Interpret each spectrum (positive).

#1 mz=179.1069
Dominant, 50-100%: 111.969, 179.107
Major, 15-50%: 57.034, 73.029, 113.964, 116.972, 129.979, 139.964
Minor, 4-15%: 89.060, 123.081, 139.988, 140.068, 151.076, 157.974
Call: Composition C11H15O2+; not identified further. This scan alone may not settle the call. Some main peaks are unassigned, so the spectrum may be mixed. Retention time: 334 s.

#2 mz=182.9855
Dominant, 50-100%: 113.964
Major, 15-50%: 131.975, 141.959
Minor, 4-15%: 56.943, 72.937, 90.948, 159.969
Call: Reads as inorganic or metal-containing ion. Retention time: 333 s.

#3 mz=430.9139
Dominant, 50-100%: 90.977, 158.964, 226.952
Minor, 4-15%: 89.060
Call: Reads as salt cluster ion (C6H6O12Na7+). Retention time: 338 s.

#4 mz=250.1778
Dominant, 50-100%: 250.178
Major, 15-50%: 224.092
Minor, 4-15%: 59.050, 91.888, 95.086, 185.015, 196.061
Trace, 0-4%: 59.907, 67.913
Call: Composition C13H25NNaO2+; not identified further. This ion alone may not settle the call. Retention time: 332 s.

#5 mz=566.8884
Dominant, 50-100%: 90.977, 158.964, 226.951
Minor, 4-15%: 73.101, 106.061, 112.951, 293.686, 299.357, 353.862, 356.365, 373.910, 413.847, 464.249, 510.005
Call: Reads as inorganic or metal-containing ion. Retention time: 336 s.

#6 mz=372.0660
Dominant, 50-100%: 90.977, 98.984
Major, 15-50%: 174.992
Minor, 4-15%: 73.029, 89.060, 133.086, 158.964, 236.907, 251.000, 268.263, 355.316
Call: Reads as inorganic or metal-containing ion. Retention time: 337 s.

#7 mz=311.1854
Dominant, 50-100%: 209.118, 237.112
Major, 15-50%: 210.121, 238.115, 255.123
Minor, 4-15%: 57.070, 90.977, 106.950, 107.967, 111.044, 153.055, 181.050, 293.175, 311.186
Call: Ion C17H27O5+, likely [M+H]+ of C17H26O5; structure open. Retention time: 333 s.
Peaks: 57.070: C4H9+ | 111.044: C6H7O2+ | 153.055: C8H9O3+ | 181.050: C9H9O4+ | 209.118: C12H17O3+ | 237.112: C13H17O4+ | 255.123: C13H19O5+ | 293.175: C17H25O4+ | 311.186: precursor

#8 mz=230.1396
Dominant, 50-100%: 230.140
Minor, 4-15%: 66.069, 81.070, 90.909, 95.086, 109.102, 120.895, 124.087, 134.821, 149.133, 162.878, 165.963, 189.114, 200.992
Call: Best ion formula, uncertain: C12H16N5+. This scan alone may not settle the call. Retention time: 336 s.

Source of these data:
Acquired on: Q Exactive
Study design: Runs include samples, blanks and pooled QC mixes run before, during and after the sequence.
Study: Laboratory UC Berkeley Metabolomics
